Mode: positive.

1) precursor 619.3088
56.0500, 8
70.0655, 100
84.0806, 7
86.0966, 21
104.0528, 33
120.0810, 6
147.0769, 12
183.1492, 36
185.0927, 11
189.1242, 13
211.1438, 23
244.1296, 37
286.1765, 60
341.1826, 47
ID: Best ion formula, uncertain: C29H43N6O9+. The call may need more than this one scan. Retention 4.0 min.
Peak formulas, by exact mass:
- 56.0500 = C3H6N+
- 70.0655 = C4H8N+
- 84.0806 = C5H10N+
- 86.0966 = C5H12N+
- 120.0810 = C8H10N+
- 147.0769 = C5H11N2O3+
- 183.1492 = C10H19N2O+
- 185.0927 = C8H13N2O3+
- 189.1242 = C8H17N2O3+
- 211.1438 = C11H19N2O2+
- 244.1296 = C10H18N3O4+
- 286.1765 = C13H24N3O4+
- 341.1826 = C15H25N4O5+

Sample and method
Mass spectrometer: Q Exactive
Preparation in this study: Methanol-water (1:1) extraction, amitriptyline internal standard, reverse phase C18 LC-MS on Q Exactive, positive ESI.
Sample: extract: methanol-water (1:1); time: 24 h; treatment: reference chemical mix; method: C18 reverse phase, positive ESI, Q Exactive; run type: medium control; medium: diluted BHI; setting: anaerobic
Title: Bacteroides thetaiotaomicron
